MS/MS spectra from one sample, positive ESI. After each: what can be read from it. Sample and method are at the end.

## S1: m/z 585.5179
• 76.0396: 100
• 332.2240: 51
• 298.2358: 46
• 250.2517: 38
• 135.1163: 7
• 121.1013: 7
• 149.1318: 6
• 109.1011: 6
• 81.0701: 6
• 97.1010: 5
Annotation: Ion formula probably C34H69N2O5+. This ion alone may not settle the call. tR 26.2 min.
Assigned peaks: 250.2517 C17H32N+; 149.1318 C11H17+; 135.1163 C10H15+; 121.1013 C9H13+; 109.1011 C8H13+; 97.1010 C7H13+; 81.0701 C6H9+; 76.0396 C2H6NO2+

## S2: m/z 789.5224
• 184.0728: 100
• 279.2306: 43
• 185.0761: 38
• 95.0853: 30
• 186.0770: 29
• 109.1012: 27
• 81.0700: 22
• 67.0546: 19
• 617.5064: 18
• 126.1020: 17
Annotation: Fragments with one fitting formula: 126.1020 C6H12N3+, 109.1012 C8H13+, 95.0853 C7H11+, 81.0700 C6H9+, 67.0546 C5H7+. tR 26.4 min.

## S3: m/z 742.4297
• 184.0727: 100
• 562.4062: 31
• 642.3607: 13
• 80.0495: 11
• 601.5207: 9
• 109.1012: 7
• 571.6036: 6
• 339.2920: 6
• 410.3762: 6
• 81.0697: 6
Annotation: Fragments with one fitting formula: 109.1012 C8H13+, 81.0697 C6H9+, 80.0495 C5H6N+. Ranked ion formulas (unconfirmed): C36H65NNaO13+ 0.31. tR 26.3 min.

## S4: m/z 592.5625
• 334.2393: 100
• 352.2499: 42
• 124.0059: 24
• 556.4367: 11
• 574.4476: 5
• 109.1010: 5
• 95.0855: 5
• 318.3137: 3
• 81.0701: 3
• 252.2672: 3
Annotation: Ion formula probably C38H74NO3+. Much of the strong signal is not assigned to this ion. tR 27.0 min.

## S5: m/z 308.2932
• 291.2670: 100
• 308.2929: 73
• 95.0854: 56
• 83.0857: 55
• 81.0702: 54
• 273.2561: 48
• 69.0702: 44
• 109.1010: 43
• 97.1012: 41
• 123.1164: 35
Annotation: Ion C20H38NO+, likely [M+H]+ of C20H37NO; structure open. tR 26.0 min.
Assigned peaks: 308.2929 C20H38NO+ precursor; 291.2670 C20H35O+ loss of NH3; 123.1164 C9H15+ loss of C11H23NO; 109.1010 C8H13+ loss of C12H25NO; 97.1012 C7H13+; 95.0854 C7H11+; 83.0857 C6H11+; 81.0702 C6H9+; 69.0702 C5H9+

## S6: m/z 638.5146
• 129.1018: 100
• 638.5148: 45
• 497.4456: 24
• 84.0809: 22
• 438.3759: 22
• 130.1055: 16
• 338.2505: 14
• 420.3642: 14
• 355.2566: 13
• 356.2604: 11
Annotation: Ion formula probably C37H69N2O6+. What was isolated is the M+1 isotope of that ion. tR 26.1 min.

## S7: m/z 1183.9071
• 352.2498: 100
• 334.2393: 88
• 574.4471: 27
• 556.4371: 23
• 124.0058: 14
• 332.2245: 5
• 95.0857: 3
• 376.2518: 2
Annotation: Ion C64H131N2O12S2+, likely [2M+H]+ of C32H65NO6S; structure open. Class: Fatty Acyls. This ion alone may not settle the call. tR 26.5 min.
Assigned peaks: 352.2498 C17H38NO4S+; 332.2245 C17H34NO3S+; 124.0058 C2H6NO3S+

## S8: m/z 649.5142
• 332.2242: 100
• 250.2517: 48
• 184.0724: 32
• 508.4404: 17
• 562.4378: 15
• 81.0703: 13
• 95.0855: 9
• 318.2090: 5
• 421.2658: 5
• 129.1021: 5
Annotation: Fragments with one fitting formula: 95.0855 C7H11+, 81.0703 C6H9+. tR 26.5 min.

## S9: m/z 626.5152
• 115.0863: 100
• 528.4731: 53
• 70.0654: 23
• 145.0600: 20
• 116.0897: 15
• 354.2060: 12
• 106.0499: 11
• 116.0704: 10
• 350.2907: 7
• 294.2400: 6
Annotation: Ion C36H69N2O6+, likely [M+H]+ of C36H68N2O6; structure open. Class: Carboxylic acids and derivatives. What was isolated is the M+1 isotope of that ion. tR 26.5 min.

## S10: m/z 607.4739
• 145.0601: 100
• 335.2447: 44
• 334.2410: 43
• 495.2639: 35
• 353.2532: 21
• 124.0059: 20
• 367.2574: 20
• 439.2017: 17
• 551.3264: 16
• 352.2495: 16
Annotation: Fragments with one fitting formula: 145.0601 C5H9N2O3+. tR 25.9 min.

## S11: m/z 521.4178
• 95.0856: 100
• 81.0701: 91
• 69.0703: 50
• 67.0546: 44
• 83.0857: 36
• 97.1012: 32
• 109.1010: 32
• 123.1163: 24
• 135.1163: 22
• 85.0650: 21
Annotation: Ion formula probably C32H57O5+. tR 26.9 min.
Assigned peaks: 135.1163 C10H15+; 123.1163 C9H15+; 109.1010 C8H13+; 97.1012 C7H13+; 95.0856 C7H11+; 85.0650 C5H9O+; 83.0857 C6H11+; 81.0701 C6H9+; 69.0703 C5H9+; 67.0546 C5H7+

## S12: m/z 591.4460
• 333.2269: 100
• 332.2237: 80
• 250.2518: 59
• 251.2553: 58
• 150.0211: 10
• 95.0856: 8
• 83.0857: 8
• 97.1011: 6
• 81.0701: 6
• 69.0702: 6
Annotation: Tentatively CC(C)CCCCCCCCCC=CC(O)C(CS(=O)(=O)O)NC(=O)C(O)CCCCCCCCCCC(C)C or a related isomer (C32H63NO6S, [M+H]+). Class: Fatty Acyls. What was isolated is the M+1 isotope of that ion. tR 26.2 min.

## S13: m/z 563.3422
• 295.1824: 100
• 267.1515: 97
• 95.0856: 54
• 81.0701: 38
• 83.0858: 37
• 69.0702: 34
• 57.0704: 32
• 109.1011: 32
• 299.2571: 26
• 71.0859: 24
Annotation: Fragments with one fitting formula: 109.1011 C8H13+, 95.0856 C7H11+, 83.0858 C6H11+, 81.0701 C6H9+, 71.0859 C5H11+, 69.0702 C5H9+, 57.0704 C4H9+. tR 26.7 min.

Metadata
Species: Leeuwenhoekiella aequorea
MS platform: Q Exactive Plus
Preparation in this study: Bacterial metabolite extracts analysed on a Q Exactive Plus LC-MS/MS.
Setting: Wadden Sea isolate
Material: bacterial metabolite extract
Dataset: microbeMASST submission MPI Bremen
Tags: Bacteria, Metabolite extract
